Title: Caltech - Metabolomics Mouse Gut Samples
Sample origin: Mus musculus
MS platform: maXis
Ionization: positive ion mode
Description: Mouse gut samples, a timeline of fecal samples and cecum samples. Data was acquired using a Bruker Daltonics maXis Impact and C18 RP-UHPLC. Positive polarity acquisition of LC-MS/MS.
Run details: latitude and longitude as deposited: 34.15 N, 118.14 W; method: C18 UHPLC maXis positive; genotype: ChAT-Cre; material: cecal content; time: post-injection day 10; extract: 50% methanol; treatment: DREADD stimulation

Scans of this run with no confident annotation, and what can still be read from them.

add_spectrum(id="S1", precMz=175.1193, rtS=14, mz_array=np.array([70.0660,71.0655,84.0801,96.0805,98.0603,112.1114,113.0709,114.0561,116.0713,130.0952,158.0934,159.0760]), intensity_array=np.array([100,6,5,4,11,5,25,9,7,12,5,6]), annotation=["C4H8N+","","C5H10N+ (CH5N3O2 lost)","","C5H8NO+ (CH7N3O lost)","","C5H9N2O+ (CH6N2O lost)","C5H8NO2+ (CH7N3 lost)","C5H10NO2+ (*CCCC(N)C(=O)O)","","C6H12N3O2+ (NH3 lost)",""])
Call: [M+H]+ of C6H14N4O2, probably Arginine, NC(N)=NCCCC(N)C(=O)O. Class: Carboxylic acids and derivatives. (p = 0.84).
Possible structures for C6H14N4O2 [M+H]+ (probability): Arginine, NC(N)=NCCCC(N)C(=O)O, p=0.84; none of these, p=0.16

add_spectrum(id="S2", precMz=434.1899, rtS=27, mz_array=np.array([127.0863,151.0879,159.0593,169.0981,170.0985,183.1141,201.0715,202.0727,203.0748,235.0600,240.1729,257.1990,272.1435,306.1331,323.1597,392.1780,416.1827,434.1913]), intensity_array=np.array([32,9,8,51,9,14,41,9,9,8,14,11,11,18,19,23,15,100]), annotation=["C6H11N2O+","C8H11N2O+","C6H11N2OS+","C8H13N2O2+","","C9H15N2O2+","","","","C10H9N3O4+•","","C12H25N4O2+","C12H22N3O2S+","","","C15H30N5O3S2+ (C2H2O lost)","","C17H32N5O4S2+ precursor"])
Call: Ion C17H32N5O4S2+, likely [M+H]+ of C17H31N5O4S2; structure open. (p = 0.81)

add_spectrum(id="S3", precMz=271.1657, rtS=150, mz_array=np.array([80.0482,83.0483,94.0665,98.0952,101.0599,108.0812,110.0728,126.0924,136.0771,137.0779,138.0927,144.1043,152.0717,153.1008,154.0864,171.1133,253.1575,271.1653]), intensity_array=np.array([2,3,4,4,2,5,3,4,16,3,3,5,4,2,8,10,2,100]), annotation=["","","","","C5H9O2+","C7H10N+","","C7H12NO+","C8H10NO+","","C8H12NO+","","C8H10NO2+","","C8H12NO2+","C8H15N2O2+","","C13H23N2O4+ precursor"])
Call: Ion C13H23N2O4+, likely [M+H]+ of C13H22N2O4; structure open. (p = 0.77).
Possible structures for C13H22N2O4 [M+H]+ (probability): O=C(O)CCCCN=CCC=NCCCCC(=O)O (in silico), p=0.10; none of these, p=0.90

add_spectrum(id="S4", precMz=332.2185, rtS=151, mz_array=np.array([72.0801,74.0605,84.0441,86.0967,101.0721,110.0716,128.1071,129.1024,143.1165,146.0614,155.1183,173.1287,174.1359,187.1444,201.1260,231.1703]), intensity_array=np.array([7,8,9,12,24,6,31,10,7,5,10,100,9,51,6,6]), annotation=["C4H10N+","C3H8NO+","C4H6NO+","C5H12N+","C4H9N2O+","C5H8N3+","C7H14NO+","C6H13N2O+","","C9H8NO+","C8H15N2O+","C8H17N2O2+","","C9H19N2O2+","","C11H23N2O3+"])
Call: Ion C15H30N3O5+, likely [M+H]+ of C15H29N3O5; structure open. Class: Carboxylic acids and derivatives. (p = 0.99).
Possible structures for C15H29N3O5 [M+H]+ (probability): Thr-Val-Ile, CCC(C)C(NC(=O)C(NC(=O)C(N)C(C)O)C(C)C)C(=O)O, p=0.19; Thr-Val-Leu, CC(C)CC(NC(=O)C(NC(=O)C(N)C(C)O)C(C)C)C(=O)O, p=0.17; none of these, p=0.64

add_spectrum(id="S5", precMz=467.2499, rtS=155, mz_array=np.array([86.0976,171.1119,181.0971,191.1179,199.1071,201.1237,244.1656,252.1760,296.1630,318.2172,362.2075,363.2125,379.2746,380.2202,381.2380,423.2583,425.2391,467.2502]), intensity_array=np.array([4,4,7,9,4,18,8,5,4,11,21,7,3,7,4,7,10,100]), annotation=["C5H12N+","","C9H13N2O2+","C11H15N2O+","","C9H17N2O3+","C11H22N3O3+","C18H22N+","","C18H28N3O2+","C19H28N3O4+","","","C19H30N3O5+ (C3H5NO2 lost)","","","C20H33N4O6+ (C2H2O lost)","C22H35N4O7+ precursor"])
Call: Ion C22H35N4O7+, likely [M+H]+ of C22H34N4O7; structure open. This scan alone may not settle the call. (p = 0.73).
Possible structures for C22H34N4O7 [M+H]+ (probability): CC(=O)NC(CCCCN=c1ccn(CCCCC(NC(C)=O)C(=O)O)c(C)c1O)C(=O)O, p=0.22; none of these, p=0.78

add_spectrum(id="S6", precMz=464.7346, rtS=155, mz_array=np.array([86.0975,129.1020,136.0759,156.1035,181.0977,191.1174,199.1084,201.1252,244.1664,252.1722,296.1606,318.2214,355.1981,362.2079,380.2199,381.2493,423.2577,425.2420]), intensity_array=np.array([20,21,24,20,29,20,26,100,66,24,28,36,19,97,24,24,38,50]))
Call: Low-mass fragments fit 86.0975 C5H12N+. Often a marker: 86.0975 (leucine or isoleucine immonium); isomers are possible. No formula scored well. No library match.

add_spectrum(id="S7", precMz=325.1768, rtS=166, mz_array=np.array([82.0657,83.0506,101.0598,124.0637,125.0709,126.0554,127.0593,138.0780,151.0874,163.0876,189.1036,207.1136,208.1171,225.1245,226.1268,307.1663,308.1684,325.1764]), intensity_array=np.array([1,1,2,3,4,9,1,1,1,2,2,26,4,31,4,8,1,100]), annotation=["","","C5H9O2+","","C6H9N2O+","C6H8NO2+","","","","C9H11N2O+","C11H13N2O+","C11H15N2O2+","","C11H17N2O3+","","C16H23N2O4+ (H2O lost)","","C16H25N2O5+ precursor"])
Call: Ion C16H25N2O5+, likely [M+H]+ of C16H24N2O5; structure open. This scan alone may not settle the call. (p = 0.73).
Possible structures for C16H24N2O5 [M+H]+ (probability): Z-DAP(BOC)-OL, CC(C)(C)OC(=O)NCC(CO)NC(=O)OCc1ccccc1, p=0.09; CC(C)(C)OC(=O)NC(CO)CNC(=O)OCc1ccccc1, p=0.06; none of these, p=0.85

add_spectrum(id="S8", precMz=344.2558, rtS=189, mz_array=np.array([72.0809,84.0802,86.0973,87.1013,118.0827,127.0939,183.1516,185.1662,186.1669,199.1780,213.1611,227.1779,229.1548]), intensity_array=np.array([16,4,100,5,4,4,9,36,4,6,5,5,33]), annotation=["C4H10N+","C5H10N+","C5H12N+","","","","","C10H21N2O+","","","C11H21N2O2+","","C11H21N2O3+"])
Call: [M+H]+ of C17H33N3O4; a weak lead is Leu-Val-Ile, CCC(C)C(NC(=O)C(NC(=O)C(N)CC(C)C)C(C)C)C(=O)O or something close to it. (p = 0.51)

add_spectrum(id="S9", precMz=741.4144, rtS=193, mz_array=np.array([86.0967,129.0995,185.1645,199.1105,200.1090,213.0849,215.1371,227.1017,228.1370,303.1676,340.1865,439.2566,454.2311,513.2374,529.2596,530.2688,531.2668,741.4058]), intensity_array=np.array([8,7,9,9,7,8,9,38,8,17,37,15,13,9,100,32,10,8]), annotation=["C5H12N+","","C10H21N2O+","","","","","","","","","","","C25H37O11+","C17H37N8O11+","","",""])
Call: Ion C33H57N8O11+, likely [M+H]+ of C33H56N8O11; structure open. (p = 0.85)

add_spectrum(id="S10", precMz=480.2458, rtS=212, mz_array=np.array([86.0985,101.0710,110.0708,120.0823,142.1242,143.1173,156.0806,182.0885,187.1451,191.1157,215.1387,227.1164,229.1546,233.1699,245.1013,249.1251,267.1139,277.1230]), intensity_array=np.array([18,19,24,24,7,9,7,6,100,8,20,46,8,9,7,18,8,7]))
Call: Low-mass fragments fit 156.0806 C11H10N+, 110.0708 C5H8N3+, 101.0710 C4H9N2O+. Often a marker: 110.0708 (histidine immonium); isomers are possible. No formula scored well. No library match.

add_spectrum(id="S11", precMz=378.2403, rtS=215, mz_array=np.array([72.0804,103.0570,120.0810,121.0855,219.1496,220.1510]), intensity_array=np.array([6,6,100,5,21,11]), annotation=["C4H10N+","","C8H10N+","","C13H19N2O+",""])
Call: Ion C20H32N3O4+, likely [M+H]+ of C20H31N3O4; structure open. (p = 0.98).
Possible structures for C20H31N3O4 [M+H]+ (probability): Phe-Val-Ile, CCC(C)C(NC(=O)C(NC(=O)C(N)Cc1ccccc1)C(C)C)C(=O)O, p=0.05; Phe-Leu-Val, CC(C)CC(NC(=O)C(N)Cc1ccccc1)C(=O)NC(C(=O)O)C(C)C, p=0.05; Phe-Ile-Val, CCC(C)C(NC(=O)C(N)Cc1ccccc1)C(=O)NC(C(=O)O)C(C)C, p=0.04; none of these, p=0.86

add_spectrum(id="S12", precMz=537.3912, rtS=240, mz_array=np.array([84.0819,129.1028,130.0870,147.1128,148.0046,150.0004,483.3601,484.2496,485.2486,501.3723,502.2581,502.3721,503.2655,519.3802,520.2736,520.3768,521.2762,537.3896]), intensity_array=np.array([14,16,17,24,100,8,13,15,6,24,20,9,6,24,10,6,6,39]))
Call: Ion C30H53N2O6+, likely [M+H]+ of C30H52N2O6; structure open.

add_spectrum(id="S13", precMz=616.3999, rtS=243, mz_array=np.array([269.9401,393.9741,412.3296,455.9944,476.0000,477.9923,500.4265,501.4130,518.4323,519.4354,520.4315,536.4429,537.4470,538.4459,540.0085,558.0235,560.2535,616.3980]), intensity_array=np.array([3,6,4,5,3,7,6,6,100,40,9,82,30,6,10,6,4,3]), annotation=["","","","","","","C28H58N3O2S+","C28H57N2O3S+","C31H56N3O3+ (H2O4S lost)","","","C31H58N3O4+ (SO3 lost)","","","","","","C31H58N3O7S+ precursor"])
Call: Ion C31H58N3O7S+, likely [M+H]+ of C31H57N3O7S; structure open. Class: Steroids and steroid derivatives. (p = 0.80).
Possible structures for C31H57N3O7S [M+H]+ (probability): CC(CCC(=O)NCCCCNCCCN)C1CCC2C3C(O)CC4CC(OS(=O)(=O)O)CCC4(C)C3CC(O)C12C (in silico), p=0.11; CC(CCC(=O)NCCCNCCCCN)C1CCC2C3C(O)CC4CC(OS(=O)(=O)O)CCC4(C)C3CC(O)C12C (in silico), p=0.05; CC(CCC(=O)NCCCCNCCCN)C1CCC2C3C(OS(=O)(=O)O)CC4CC(O)CCC4(C)C3CC(O)C12C (in silico), p=0.05; none of these, p=0.79

add_spectrum(id="S14", precMz=514.2831, rtS=248, mz_array=np.array([126.0226,157.1013,199.1478,208.0669,209.1304,227.1434,253.1584,293.1936,317.2263,335.2385,336.2409,353.2470,354.2529,460.2504,461.2526,478.2637,479.2703,496.2750]), intensity_array=np.array([28,8,11,9,11,26,10,10,35,100,25,58,8,37,9,41,9,16]), annotation=["C2H8NO3S+","C12H13+","C15H19+","","","C16H19O+","C18H21O+","C18H29OS+","C24H29+","C24H31O+","","C24H33O2+","","","","C26H40NO5S+ (2 H2O lost)","","C26H42NO6S+ (H2O lost)"])
Call: [M+H]+ of C26H43NO7S; best candidate, uncertain: 7-oxo-taurodeoxycholate, CC(CCC(=O)NCCS(=O)(=O)O)C1CCC2C3C(=O)CC4CC(O)CCC4(C)C3CC(O)C12C. Class: Steroids and steroid derivatives. (p = 0.70).
Possible structures for C26H43NO7S [M+H]+ (probability): 7-oxo-taurodeoxycholate, CC(CCC(=O)NCCS(=O)(=O)O)C1CCC2C3C(=O)CC4CC(O)CCC4(C)C3CC(O)C12C, p=0.70; none of these, p=0.30

add_spectrum(id="S15", precMz=593.3332, rtS=249, mz_array=np.array([343.1662,344.1723,345.1761,346.1797,466.2338,467.2407,468.2497,469.2549,470.2620,591.3176,593.3323]), intensity_array=np.array([100,60,12,1,5,6,8,7,3,15,14]), annotation=["C19H23N2O4+","","","","C26H32N3O5+","","C26H34N3O5+","","","","C33H45N4O6+ precursor"])
Call: Ion C33H45N4O6+, likely [M+H]+ of C33H44N4O6; structure open. Class: Tetrapyrroles and derivatives. (p = 0.88).
Possible structures for C33H44N4O6 [M+H]+ (probability): CCC1=C(C)C(=O)NC1CC1=NC(=Cc2[nH]c(CC3NC(=O)C(CC)C3C)c(C)c2CCC(=O)O)C(CCC(=O)O)=C1C (in silico), p=0.12; CCC=C(C)C(Cc1[nH]c(C=C2N=C(CC3NC(=O)C(C)=C3CC)C(C)=C2CCC(=O)O)c(CCC(=O)O)c1C)NC=O, p=0.04; none of these, p=0.84

add_spectrum(id="S16", precMz=578.4526, rtS=266, mz_array=np.array([100.0763,114.0921,130.0651,171.1440,188.1776,210.1365,507.3980,524.4068,538.2504,542.4265,543.4298,556.2660,560.4408,561.4481,578.4537]), intensity_array=np.array([9,4,6,4,6,4,5,4,4,14,6,4,15,6,100]), annotation=["C5H10NO+","C6H12NO+","C9H8N+","","","C11H18N2O2+•","C33H51N2O2+ (H9NO3 lost)","C29H54N3O5+ (C4H6 lost)","","","","","C33H58N3O4+ (H2O lost)","","C33H60N3O5+ precursor"])
Call: Ion C33H60N3O5+, likely [M+H]+ of C33H59N3O5; structure open. Class: Steroids and steroid derivatives. This scan alone may not settle the call. (p = 0.91).
Possible structures for C33H59N3O5 [M+H]+ (probability): CC(=O)NCCCCNCCCNC(=O)CCC(C)C1CCC2C3C(O)C(O)C4CC(O)CCC4(C)C3CCC12C, p=0.17; N-acetyl-spermidine-CA, CC(=O)NCCCCNCCCNC(=O)CCC(C)C1CCC2C3C(O)CC4CC(O)CCC4(C)C3CC(O)C12C, p=0.17; CC(=O)NCCCNCCCCNC(=O)CCC(C)C1CCC2C3C(O)CC4CC(O)CCC4(C)C3CC(O)C12C (in silico), p=0.12; none of these, p=0.54

add_spectrum(id="S17", precMz=489.3217, rtS=269, mz_array=np.array([133.1018,145.1030,157.1014,159.1161,161.1334,173.1315,185.1330,187.1488,197.1325,211.1506,227.1415,229.1579,335.2370,353.2489,354.2559,371.2594,372.2626,451.2439]), intensity_array=np.array([13,17,8,12,27,16,11,10,10,8,9,7,12,36,11,100,34,7]), annotation=["C10H13+","","C12H13+","","C12H17+","","C14H17+","C14H19+","C15H17+","","","","","C24H33O2+","C24H34O2+•","C24H35O3+","",""])
Call: Ion C29H45O6+, likely [M+H]+ of C29H44O6; structure open. This scan alone may not settle the call. (p = 0.75).
Possible structures for C29H44O6 [M+H]+ (probability): CC1(C)CCC2(C(=O)O)CCC3=C(CCC4C3(C)CCC3C4(C)CC(O)C(O)C3(C)C(=O)O)C2C1, p=0.26; none of these, p=0.74

add_spectrum(id="S18", precMz=246.2435, rtS=274, mz_array=np.array([70.0649,106.0849,107.0888,202.2156,228.2332,246.2427]), intensity_array=np.array([11,11,5,11,25,100]), annotation=["C4H8N+","","","","C14H30NO+ (H2O lost)","C14H32NO2+ precursor"])
Call: Composition C14H32NO2+; not identified further. This scan alone may not settle the call. (p = 0.97).
Possible structures (probability): Myristic acid, CCCCCCCCCCCCCC(=O)O as [M+NH4]+, p=0.30; 2-[decyl(2-hydroxyethyl)amino]ethanol, CCCCCCCCCCN(CCO)CCO as [M+H]+, p=0.04; none of these, p=0.66

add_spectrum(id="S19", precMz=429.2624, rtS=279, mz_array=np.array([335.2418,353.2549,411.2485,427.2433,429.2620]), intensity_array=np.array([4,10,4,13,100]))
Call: Ion formula probably C24H38NaO5+. This scan alone may not settle the call.

add_spectrum(id="S20", precMz=427.2471, rtS=281, mz_array=np.array([95.0873,133.1022,145.1032,147.1166,159.1214,161.1344,207.1421,211.1530,213.1673,225.1673,247.1681,261.1864,353.2511,355.2661,373.2738,393.2060,411.2180,427.2453]), intensity_array=np.array([8,10,7,5,6,5,7,5,8,7,8,13,10,36,29,5,15,100]), annotation=["","C10H13+","","C11H15+","","","","","","","C14H24NaO2+","C17H25O2+","","","","","C23H32NaO5+ (CH4 lost)","C24H36NaO5+ precursor"])
Call: Likely 3a-7,12-diketo-cholanic-acid, CC(CCC(=O)O)C1CCC2C3C(=O)CC4CC(O)CCC4(C)C3CC(=O)C12C or a close isomer (C24H36O5, [M+Na]+). Another ion of the same compound would help confirm this. (p = 0.78)

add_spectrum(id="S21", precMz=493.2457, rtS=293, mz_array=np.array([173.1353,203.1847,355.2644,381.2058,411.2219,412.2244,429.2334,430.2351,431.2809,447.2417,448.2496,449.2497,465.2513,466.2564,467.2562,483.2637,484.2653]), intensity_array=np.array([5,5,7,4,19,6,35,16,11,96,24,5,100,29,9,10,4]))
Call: Losses from the precursor: CO to 465.2513, CH2O2 to 447.2417. No formula scored well. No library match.

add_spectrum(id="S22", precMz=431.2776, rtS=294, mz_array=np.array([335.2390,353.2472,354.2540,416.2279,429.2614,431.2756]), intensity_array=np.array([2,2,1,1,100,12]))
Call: Ion formula probably C24H40NaO5+.

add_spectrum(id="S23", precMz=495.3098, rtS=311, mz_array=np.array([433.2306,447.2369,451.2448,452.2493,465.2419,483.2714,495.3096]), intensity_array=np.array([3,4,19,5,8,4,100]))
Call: Composition C29H44NaO5+; not identified further. Another ion of the same compound would help confirm this.

add_spectrum(id="S24", precMz=371.2582, rtS=312, mz_array=np.array([107.0863,119.0855,133.1022,145.1018,147.1167,159.1176,161.1331,185.1331,199.1489,211.1481,213.1647,245.1544,247.1700,259.1697,261.1853,353.2484,355.2627,371.2580]), intensity_array=np.array([42,36,40,42,46,55,25,31,30,43,37,32,66,26,37,43,100,90]), annotation=["C8H11+","C9H11+","C10H13+","C11H13+","C11H15+","C12H15+","C12H17+","C14H17+","C15H19+","C16H19+","C16H21+","C16H21O2+","C16H23O2+","C17H23O2+","C17H25O2+","C24H33O2+ (H2O lost)","","C24H35O3+ precursor"])
Call: Composition C24H35O3+; not identified further. Class: Steroids and steroid derivatives. (p = 1.00)

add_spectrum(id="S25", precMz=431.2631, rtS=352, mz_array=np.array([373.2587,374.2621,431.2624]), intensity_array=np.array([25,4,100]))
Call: Ion C20H40NaO8+, likely [M+Na]+ of C20H40O8; structure open. Class: Carboxylic acids and derivatives. (p = 0.94).
Possible structures for C20H40O8 [M+Na]+ (probability): CCCCCCCCOCCOCCOCCOCCOCCOCC(=O)O, p=0.46; none of these, p=0.54
